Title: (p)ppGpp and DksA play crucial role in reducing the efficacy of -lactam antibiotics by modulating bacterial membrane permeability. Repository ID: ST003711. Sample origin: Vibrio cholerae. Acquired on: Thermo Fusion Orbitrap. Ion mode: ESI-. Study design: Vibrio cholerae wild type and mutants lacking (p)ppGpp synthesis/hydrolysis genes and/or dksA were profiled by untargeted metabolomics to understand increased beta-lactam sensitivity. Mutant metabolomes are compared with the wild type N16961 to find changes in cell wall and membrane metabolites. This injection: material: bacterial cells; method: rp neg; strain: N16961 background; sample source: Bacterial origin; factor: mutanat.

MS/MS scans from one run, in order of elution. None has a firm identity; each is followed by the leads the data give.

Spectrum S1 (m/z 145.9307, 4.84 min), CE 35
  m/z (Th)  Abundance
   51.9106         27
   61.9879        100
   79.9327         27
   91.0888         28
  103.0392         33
Likely inorganic or metal-containing ion. Confidence 0.65.

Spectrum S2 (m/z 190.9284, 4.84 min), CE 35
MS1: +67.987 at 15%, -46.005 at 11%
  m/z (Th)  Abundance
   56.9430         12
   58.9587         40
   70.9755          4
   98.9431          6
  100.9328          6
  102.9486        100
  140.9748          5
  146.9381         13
Likely inorganic or metal-containing ion. Confidence 0.80.

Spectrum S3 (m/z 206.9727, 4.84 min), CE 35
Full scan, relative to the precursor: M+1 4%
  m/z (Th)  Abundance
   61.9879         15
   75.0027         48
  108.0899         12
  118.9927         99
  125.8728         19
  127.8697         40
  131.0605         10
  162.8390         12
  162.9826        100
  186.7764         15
Likely inorganic or metal-containing ion. Confidence 0.80.

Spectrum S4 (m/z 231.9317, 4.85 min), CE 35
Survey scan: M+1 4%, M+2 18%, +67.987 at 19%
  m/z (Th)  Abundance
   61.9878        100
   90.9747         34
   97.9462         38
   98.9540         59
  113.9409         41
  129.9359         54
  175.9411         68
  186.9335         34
Likely inorganic or metal-containing ion. Confidence 0.80.

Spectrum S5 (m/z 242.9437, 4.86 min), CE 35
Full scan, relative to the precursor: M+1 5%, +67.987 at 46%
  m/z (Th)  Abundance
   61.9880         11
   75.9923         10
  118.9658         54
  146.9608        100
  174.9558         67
Likely inorganic or metal-containing ion. A better scan would help confirm this. Confidence 0.78.

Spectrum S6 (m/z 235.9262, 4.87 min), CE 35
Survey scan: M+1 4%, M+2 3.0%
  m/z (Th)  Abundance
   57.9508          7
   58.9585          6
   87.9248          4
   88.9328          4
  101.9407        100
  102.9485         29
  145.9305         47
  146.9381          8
Likely inorganic or metal-containing ion. Confidence 0.80.

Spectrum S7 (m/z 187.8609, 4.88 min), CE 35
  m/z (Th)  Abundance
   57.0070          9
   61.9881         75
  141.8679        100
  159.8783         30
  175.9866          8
Likely inorganic or metal-containing ion. Confidence 0.80.

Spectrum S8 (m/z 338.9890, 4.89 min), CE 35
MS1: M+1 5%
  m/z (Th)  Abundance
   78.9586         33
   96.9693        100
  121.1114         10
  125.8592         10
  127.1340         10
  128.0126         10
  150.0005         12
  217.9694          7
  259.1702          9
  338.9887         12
C6H13O12P2-; most likely C6H14O12P2 as [M-H]-. No structure assigned. Class: Organooxygen compounds. Confidence 0.88.
Peaks:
78.9586 = O3P-
96.9693 = H2O4P-
338.9887 = C6H13O12P2- precursor
Possible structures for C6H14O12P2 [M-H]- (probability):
Fosfructose, O=P(O)(O)OCC1OC(O)(COP(=O)(O)O)C(O)C1O 0.28
1,6-di-O-phosphono-fructose, O=C(COP(=O)(O)O)C(O)C(O)C(O)COP(=O)(O)O 0.16
Fructose 2,6-bisphosphate, O=P(O)(O)OCC1OC(CO)(OP(=O)(O)O)C(O)C1O 0.10
Glucose-1,6-diphosphate, O=P(O)(O)OCC1OC(OP(=O)(O)O)C(O)C(O)C1O 0.10
O=CC(O)(COP(=O)(O)O)C(O)C(O)COP(=O)(O)O 0.06
none of these 0.30

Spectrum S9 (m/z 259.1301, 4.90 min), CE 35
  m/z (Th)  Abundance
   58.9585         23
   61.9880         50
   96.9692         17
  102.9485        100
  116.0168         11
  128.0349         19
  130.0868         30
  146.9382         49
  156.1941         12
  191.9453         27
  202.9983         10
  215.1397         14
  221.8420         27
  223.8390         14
Ion formula C11H19N2O5-; adduct and structure open. Some main peaks are unassigned, so the spectrum may be mixed. The spectrum may be mixed.

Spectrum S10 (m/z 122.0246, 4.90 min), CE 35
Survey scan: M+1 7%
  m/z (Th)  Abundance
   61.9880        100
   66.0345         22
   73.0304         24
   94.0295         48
Ion formula C6H4NO2-; adduct and structure open. A better scan would help confirm this. Some main peaks are unassigned, so the spectrum may be mixed.

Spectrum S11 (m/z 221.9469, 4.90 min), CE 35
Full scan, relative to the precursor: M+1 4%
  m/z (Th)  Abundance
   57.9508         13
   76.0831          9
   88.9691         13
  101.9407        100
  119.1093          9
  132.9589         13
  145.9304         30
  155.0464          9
Likely inorganic or metal-containing ion. Confidence 0.80.

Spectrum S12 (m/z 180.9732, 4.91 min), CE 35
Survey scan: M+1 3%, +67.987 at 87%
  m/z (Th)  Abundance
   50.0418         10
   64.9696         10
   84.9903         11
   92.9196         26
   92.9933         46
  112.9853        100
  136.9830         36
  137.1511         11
Likely Trifluoroacetic acid, O=C(O)C(F)(F)F (C2HF3O2, [M-H+HCOONa]-). Another ion of the same compound would help confirm this. Confidence 0.74.
Peaks:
84.9903 = CF3O- loss of C2HNaO3
112.9853 = C2F3O2- loss of CHNaO2
136.9830 = C2HF3NaO2- loss of CO2

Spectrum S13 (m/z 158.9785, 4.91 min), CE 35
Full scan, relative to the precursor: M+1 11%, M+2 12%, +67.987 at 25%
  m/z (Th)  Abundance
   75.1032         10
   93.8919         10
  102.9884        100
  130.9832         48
Probably not a sample metabolite as such: magnesium adduct ion, MgC3H3O6-. A better scan would help confirm this. Confidence 0.84.

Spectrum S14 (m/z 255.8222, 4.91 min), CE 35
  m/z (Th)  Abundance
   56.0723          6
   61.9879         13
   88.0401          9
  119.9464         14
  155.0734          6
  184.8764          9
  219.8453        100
Likely inorganic or metal-containing ion. A better scan would help confirm this. Confidence 0.78.

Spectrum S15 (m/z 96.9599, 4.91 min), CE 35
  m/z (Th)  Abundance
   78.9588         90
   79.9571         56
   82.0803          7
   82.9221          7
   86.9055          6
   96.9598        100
Likely inorganic or metal-containing ion. A better scan would help confirm this. Confidence 0.78.

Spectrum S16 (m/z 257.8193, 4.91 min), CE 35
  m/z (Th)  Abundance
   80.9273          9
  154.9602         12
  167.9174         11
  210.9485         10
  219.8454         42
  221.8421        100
Likely inorganic or metal-containing ion. Confidence 0.80.

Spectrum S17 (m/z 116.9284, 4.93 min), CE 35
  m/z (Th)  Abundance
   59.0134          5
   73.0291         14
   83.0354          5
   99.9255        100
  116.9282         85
Likely inorganic or metal-containing ion. A better scan would help confirm this. Confidence 0.78.

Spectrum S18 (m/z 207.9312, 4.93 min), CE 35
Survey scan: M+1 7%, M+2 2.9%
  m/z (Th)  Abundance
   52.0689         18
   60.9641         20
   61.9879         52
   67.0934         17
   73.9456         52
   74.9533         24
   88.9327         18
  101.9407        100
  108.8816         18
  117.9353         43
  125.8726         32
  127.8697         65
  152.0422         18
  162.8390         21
Likely inorganic or metal-containing ion. Confidence 0.80.

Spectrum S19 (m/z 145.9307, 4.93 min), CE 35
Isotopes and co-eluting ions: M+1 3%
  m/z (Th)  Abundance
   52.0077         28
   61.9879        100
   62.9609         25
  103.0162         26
Likely inorganic or metal-containing ion. A better scan would help confirm this. Confidence 0.78.

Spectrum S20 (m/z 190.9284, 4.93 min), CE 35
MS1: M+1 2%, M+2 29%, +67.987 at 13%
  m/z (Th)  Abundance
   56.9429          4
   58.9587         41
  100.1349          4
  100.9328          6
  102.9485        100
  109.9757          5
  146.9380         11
Likely inorganic or metal-containing ion. Confidence 0.80.

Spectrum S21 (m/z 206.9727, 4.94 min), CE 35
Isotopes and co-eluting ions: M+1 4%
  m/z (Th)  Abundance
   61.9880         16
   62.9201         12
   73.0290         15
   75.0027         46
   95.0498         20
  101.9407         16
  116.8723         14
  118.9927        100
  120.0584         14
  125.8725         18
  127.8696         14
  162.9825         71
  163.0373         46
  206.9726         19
Likely inorganic or metal-containing ion. A better scan would help confirm this. Confidence 0.78.

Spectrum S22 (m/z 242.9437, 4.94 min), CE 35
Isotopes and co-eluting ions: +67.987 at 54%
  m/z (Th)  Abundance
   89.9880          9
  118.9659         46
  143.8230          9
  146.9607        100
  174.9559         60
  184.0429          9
Likely inorganic or metal-containing ion. A better scan would help confirm this. Confidence 0.78.

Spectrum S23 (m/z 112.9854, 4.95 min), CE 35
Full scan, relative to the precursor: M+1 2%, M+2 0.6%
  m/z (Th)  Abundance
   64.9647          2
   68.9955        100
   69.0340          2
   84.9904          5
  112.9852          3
Likely Trifluoroacetic acid, O=C(O)C(F)(F)F (C2HF3O2, [M-H]-). Class: Carboxylic acids and derivatives. Confidence 0.81.
Peaks:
68.9955 = CF3- loss of CO2
84.9904 = CF3O- loss of CO
112.9852 = C2F3O2- precursor
Possible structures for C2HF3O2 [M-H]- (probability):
Trifluoroacetic acid, O=C(O)C(F)(F)F 0.81
none of these 0.19

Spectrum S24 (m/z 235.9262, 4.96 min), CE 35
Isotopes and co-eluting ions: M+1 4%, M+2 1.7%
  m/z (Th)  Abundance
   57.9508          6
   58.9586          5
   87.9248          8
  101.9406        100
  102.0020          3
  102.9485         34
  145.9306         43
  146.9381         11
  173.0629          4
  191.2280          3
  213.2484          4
Likely inorganic or metal-containing ion. Confidence 0.80.

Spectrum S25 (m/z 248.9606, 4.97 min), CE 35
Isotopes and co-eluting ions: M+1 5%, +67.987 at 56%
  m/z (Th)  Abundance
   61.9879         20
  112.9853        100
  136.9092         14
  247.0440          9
Likely inorganic or metal-containing ion. Confidence 0.65.

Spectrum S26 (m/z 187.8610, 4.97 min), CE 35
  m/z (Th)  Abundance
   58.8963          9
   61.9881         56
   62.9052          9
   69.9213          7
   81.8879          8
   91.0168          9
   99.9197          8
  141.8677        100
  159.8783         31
Likely inorganic or metal-containing ion. A better scan would help confirm this. Confidence 0.78.

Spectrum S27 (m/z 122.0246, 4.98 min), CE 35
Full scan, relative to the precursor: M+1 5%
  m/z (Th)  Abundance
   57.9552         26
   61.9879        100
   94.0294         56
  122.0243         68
Ion formula C6H4NO2-; adduct and structure open. A better scan would help confirm this. Some main peaks are unassigned, so the spectrum may be mixed.

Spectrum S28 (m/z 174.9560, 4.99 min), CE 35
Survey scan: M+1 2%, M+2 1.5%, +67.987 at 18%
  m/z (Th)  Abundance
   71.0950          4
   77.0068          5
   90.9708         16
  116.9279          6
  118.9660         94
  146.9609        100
Probably not a sample metabolite as such: calcium adduct ion, CaC3H3O6-. Confidence 0.89.

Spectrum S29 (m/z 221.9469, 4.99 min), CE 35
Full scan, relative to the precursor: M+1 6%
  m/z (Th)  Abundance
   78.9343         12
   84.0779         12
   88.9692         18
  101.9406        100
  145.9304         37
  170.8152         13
Likely inorganic or metal-containing ion. Confidence 0.80.
